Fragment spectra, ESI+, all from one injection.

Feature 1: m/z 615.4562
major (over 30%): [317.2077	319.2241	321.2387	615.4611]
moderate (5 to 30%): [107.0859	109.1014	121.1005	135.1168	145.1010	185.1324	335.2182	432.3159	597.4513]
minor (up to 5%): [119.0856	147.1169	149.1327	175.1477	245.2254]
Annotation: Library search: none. No confident formula. Low-mass fragments fit 149.1327 C11H17+, 147.1169 C11H15+, 145.1010 C11H13+, 135.1168 C10H15+, 119.0856 C9H11+, 109.1014 C8H13+, 107.0859 C8H11+. Retention 7.6 min.

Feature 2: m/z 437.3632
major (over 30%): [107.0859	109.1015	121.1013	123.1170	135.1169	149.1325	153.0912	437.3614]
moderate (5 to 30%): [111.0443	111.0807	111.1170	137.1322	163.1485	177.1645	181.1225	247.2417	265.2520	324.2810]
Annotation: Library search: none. No confident formula. Low-mass fragments fit 163.1485 C12H19+, 153.0912 C9H13O2+, 149.1325 C11H17+, 137.1322 C10H17+, 135.1169 C10H15+, 123.1170 C9H15+, 111.1170 C8H15+, 111.0807 C7H11O+, 111.0443 C6H7O2+, 109.1015 C8H13+, 107.0859 C8H11+. Retention 7.9 min.

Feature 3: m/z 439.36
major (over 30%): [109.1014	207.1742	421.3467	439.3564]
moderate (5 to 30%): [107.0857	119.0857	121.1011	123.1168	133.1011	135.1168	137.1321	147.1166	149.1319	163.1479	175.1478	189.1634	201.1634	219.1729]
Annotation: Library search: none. No confident formula. Low-mass fragments fit 163.1479 C12H19+, 149.1319 C11H17+, 147.1166 C11H15+, 137.1321 C10H17+, 135.1168 C10H15+, 133.1011 C10H13+, 123.1168 C9H15+, 119.0857 C9H11+, 109.1014 C8H13+, 107.0857 C8H11+. Retention 7.7 min.

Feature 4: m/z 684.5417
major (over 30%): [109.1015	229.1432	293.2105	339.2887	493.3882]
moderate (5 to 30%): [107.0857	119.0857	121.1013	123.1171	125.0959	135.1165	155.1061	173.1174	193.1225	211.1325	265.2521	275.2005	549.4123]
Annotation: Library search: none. No confident formula. Low-mass fragments fit 173.1174 C9H17O3+, 135.1165 C10H15+, 125.0959 C8H13O+, 123.1171 C9H15+, 119.0857 C9H11+, 109.1015 C8H13+, 107.0857 C8H11+. Retention 7.7 min.

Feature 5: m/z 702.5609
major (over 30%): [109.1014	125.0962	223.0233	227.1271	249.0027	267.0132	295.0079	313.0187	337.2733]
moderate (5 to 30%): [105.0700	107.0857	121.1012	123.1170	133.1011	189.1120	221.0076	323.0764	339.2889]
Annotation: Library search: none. No confident formula. Low-mass fragments fit 133.1011 C10H13+, 125.0962 C8H13O+, 123.1170 C9H15+, 109.1014 C8H13+, 107.0857 C8H11+, 105.0700 C8H9+. Retention 7.7 min.

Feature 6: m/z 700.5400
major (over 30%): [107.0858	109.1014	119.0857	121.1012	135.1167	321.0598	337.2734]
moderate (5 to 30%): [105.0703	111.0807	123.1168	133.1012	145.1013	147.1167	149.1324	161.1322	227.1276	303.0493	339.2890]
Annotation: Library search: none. No confident formula. Low-mass fragments fit 161.1322 C12H17+, 149.1324 C11H17+, 147.1167 C11H15+, 145.1013 C11H13+, 135.1167 C10H15+, 133.1012 C10H13+, 123.1168 C9H15+, 119.0857 C9H11+, 111.0807 C7H11O+, 109.1014 C8H13+, 107.0858 C8H11+, 105.0703 C8H9+. Retention 7.6 min.

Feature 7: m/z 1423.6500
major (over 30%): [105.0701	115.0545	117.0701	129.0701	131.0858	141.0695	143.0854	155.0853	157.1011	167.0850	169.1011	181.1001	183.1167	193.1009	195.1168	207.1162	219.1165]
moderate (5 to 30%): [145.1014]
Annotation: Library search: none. No confident formula. Low-mass fragments fit 169.1011 C13H13+, 157.1011 C12H13+, 155.0853 C12H11+, 145.1014 C11H13+, 143.0854 C11H11+, 141.0695 C11H9+, 131.0858 C10H11+, 129.0701 C10H9+, 117.0701 C9H9+, 115.0545 C9H7+, 105.0701 C8H9+. Retention 7.8 min.

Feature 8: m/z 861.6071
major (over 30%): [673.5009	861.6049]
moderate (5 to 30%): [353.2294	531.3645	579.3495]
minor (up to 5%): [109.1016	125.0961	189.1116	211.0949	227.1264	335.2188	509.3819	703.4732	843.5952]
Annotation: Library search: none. No confident formula. Low-mass fragments fit 109.1016 C8H13+. Retention 7.8 min.

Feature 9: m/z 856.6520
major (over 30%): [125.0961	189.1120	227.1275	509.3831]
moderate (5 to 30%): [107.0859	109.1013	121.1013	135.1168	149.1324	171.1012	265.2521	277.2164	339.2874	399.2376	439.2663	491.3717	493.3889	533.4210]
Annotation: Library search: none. No confident formula. Low-mass fragments fit 149.1324 C11H17+, 135.1168 C10H15+, 125.0961 C8H13O+, 109.1013 C8H13+, 107.0859 C8H11+. Retention 7.8 min.

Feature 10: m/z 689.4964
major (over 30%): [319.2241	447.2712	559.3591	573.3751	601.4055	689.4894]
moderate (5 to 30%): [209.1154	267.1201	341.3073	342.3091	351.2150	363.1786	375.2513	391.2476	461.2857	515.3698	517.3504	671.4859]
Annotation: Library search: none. No confident formula. Retention 7.8 min.

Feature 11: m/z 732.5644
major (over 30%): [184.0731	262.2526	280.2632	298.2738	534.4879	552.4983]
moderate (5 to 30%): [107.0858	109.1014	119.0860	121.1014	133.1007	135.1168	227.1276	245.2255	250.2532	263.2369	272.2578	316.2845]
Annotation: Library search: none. No confident formula. Low-mass fragments fit 135.1168 C10H15+, 133.1007 C10H13+, 119.0860 C9H11+, 109.1014 C8H13+, 107.0858 C8H11+. Retention 7.6 min.

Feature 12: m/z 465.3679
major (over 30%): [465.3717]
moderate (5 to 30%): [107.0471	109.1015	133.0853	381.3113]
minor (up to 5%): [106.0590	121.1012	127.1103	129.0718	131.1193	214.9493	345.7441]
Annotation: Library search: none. No confident formula. Low-mass fragments fit 109.1015 C8H13+. Retention 7.9 min.

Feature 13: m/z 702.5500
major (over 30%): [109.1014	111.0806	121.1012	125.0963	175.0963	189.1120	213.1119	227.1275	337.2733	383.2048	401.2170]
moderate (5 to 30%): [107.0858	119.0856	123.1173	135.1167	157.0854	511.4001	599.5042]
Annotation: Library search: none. No confident formula. Low-mass fragments fit 135.1167 C10H15+, 125.0963 C8H13O+, 123.1173 C9H15+, 119.0856 C9H11+, 111.0806 C7H11O+, 109.1014 C8H13+, 107.0858 C8H11+. Retention 7.8 min.

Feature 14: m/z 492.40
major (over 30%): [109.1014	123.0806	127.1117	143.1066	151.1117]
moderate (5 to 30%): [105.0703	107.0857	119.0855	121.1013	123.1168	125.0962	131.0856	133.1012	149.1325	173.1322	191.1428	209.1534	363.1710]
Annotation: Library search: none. No confident formula. Low-mass fragments fit 173.1322 C13H17+, 151.1117 C10H15O+, 149.1325 C11H17+, 143.1066 C8H15O2+, 133.1012 C10H13+, 131.0856 C10H11+, 127.1117 C8H15O+, 125.0962 C8H13O+, 123.1168 C9H15+, 123.0806 C8H11O+, 119.0855 C9H11+, 109.1014 C8H13+, 107.0857 C8H11+, 105.0703 C8H9+. Retention 7.7 min.

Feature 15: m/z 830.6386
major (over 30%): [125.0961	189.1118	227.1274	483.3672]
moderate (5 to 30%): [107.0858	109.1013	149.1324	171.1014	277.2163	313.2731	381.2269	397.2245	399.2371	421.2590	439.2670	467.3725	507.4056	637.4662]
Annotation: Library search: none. No confident formula. Low-mass fragments fit 171.1014 C9H15O3+, 149.1324 C11H17+, 125.0961 C8H13O+, 109.1013 C8H13+, 107.0858 C8H11+. Retention 7.8 min.

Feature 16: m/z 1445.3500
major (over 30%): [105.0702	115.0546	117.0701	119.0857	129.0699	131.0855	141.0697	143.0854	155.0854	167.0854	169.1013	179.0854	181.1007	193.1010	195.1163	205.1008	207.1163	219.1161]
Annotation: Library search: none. No confident formula. Low-mass fragments fit 169.1013 C13H13+, 155.0854 C12H11+, 143.0854 C11H11+, 141.0697 C11H9+, 131.0855 C10H11+, 129.0699 C10H9+, 119.0857 C9H11+, 117.0701 C9H9+, 115.0546 C9H7+, 105.0702 C8H9+. Retention 7.6 min.

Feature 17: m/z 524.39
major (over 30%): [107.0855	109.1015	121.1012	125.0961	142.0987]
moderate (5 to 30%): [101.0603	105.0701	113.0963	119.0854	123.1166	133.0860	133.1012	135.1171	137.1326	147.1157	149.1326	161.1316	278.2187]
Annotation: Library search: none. No confident formula. Low-mass fragments fit 149.1326 C11H17+, 137.1326 C10H17+, 135.1171 C10H15+, 133.1012 C10H13+, 133.0860 C6H13O3+, 125.0961 C8H13O+, 123.1166 C9H15+, 119.0854 C9H11+, 113.0963 C7H13O+, 109.1015 C8H13+, 107.0855 C8H11+, 105.0701 C8H9+, 101.0603 C5H9O2+. Commonly read as 133.0860 (polyethylene glycol unit), though other structures fit. Retention 7.5 min.

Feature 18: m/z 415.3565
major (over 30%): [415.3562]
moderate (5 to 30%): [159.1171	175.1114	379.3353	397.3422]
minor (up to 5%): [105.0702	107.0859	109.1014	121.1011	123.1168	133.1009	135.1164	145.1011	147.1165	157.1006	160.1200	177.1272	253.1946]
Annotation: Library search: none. No confident formula. Low-mass fragments fit 159.1171 C12H15+, 157.1006 C12H13+, 147.1165 C11H15+, 145.1011 C11H13+, 135.1164 C10H15+, 133.1009 C10H13+, 123.1168 C9H15+, 109.1014 C8H13+, 107.0859 C8H11+, 105.0702 C8H9+. Retention 7.6 min.

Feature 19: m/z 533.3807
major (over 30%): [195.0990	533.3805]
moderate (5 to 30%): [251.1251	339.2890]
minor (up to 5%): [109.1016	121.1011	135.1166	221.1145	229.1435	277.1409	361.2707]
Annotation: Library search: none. No confident formula. Retention 7.6 min.

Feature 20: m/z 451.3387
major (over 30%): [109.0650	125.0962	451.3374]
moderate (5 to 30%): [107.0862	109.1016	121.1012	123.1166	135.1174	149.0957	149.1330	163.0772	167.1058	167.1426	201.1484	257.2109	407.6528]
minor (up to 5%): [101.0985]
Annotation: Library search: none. No confident formula. Low-mass fragments fit 149.1330 C11H17+, 135.1174 C10H15+, 125.0962 C8H13O+, 123.1166 C9H15+, 109.1016 C8H13+, 109.0650 C7H9O+. Retention 7.8 min.

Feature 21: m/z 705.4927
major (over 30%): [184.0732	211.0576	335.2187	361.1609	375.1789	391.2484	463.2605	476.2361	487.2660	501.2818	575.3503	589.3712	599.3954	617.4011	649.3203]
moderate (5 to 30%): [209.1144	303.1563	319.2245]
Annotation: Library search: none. No confident formula. Retention 7.6 min.

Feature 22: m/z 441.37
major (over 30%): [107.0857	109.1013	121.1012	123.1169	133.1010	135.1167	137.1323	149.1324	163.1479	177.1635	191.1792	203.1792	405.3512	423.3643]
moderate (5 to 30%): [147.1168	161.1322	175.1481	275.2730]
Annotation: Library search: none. No confident formula. Low-mass fragments fit 163.1479 C12H19+, 161.1322 C12H17+, 149.1324 C11H17+, 147.1168 C11H15+, 137.1323 C10H17+, 135.1167 C10H15+, 133.1010 C10H13+, 123.1169 C9H15+, 109.1013 C8H13+, 107.0857 C8H11+. Retention 7.6 min.

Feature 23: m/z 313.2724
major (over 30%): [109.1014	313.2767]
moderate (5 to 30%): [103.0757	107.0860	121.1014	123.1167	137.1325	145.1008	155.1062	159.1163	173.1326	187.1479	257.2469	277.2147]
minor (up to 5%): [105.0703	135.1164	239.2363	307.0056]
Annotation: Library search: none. No confident formula. Low-mass fragments fit 137.1325 C10H17+, 123.1167 C9H15+, 109.1014 C8H13+, 107.0860 C8H11+, 105.0703 C8H9+, 103.0757 C5H11O2+. Retention 7.5 min.

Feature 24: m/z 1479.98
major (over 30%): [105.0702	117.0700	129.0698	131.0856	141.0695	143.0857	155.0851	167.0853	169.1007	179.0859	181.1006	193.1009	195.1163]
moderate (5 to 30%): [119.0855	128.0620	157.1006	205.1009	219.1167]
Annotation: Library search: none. No confident formula. Low-mass fragments fit 169.1007 C13H13+, 157.1006 C12H13+, 155.0851 C12H11+, 143.0857 C11H11+, 141.0695 C11H9+, 131.0856 C10H11+, 129.0698 C10H9+, 119.0855 C9H11+, 117.0700 C9H9+, 105.0702 C8H9+. Retention 7.8 min.

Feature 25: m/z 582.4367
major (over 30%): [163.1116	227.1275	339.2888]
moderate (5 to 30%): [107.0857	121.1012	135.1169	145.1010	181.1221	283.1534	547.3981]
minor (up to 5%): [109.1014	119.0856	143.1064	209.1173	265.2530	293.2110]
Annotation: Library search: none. No confident formula. Low-mass fragments fit 163.1116 C11H15O+, 145.1010 C11H13+, 135.1169 C10H15+, 107.0857 C8H11+. Retention 7.5 min.

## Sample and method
Organisms in the study include: Homo sapiens, Felis catus
Instrument: qExactive
Study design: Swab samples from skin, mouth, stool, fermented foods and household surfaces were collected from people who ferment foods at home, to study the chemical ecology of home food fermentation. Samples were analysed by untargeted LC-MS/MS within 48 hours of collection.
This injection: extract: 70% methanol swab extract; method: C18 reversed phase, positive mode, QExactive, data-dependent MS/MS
Title: Fermentation Festival Samples GNPS
Tags: Fermentation
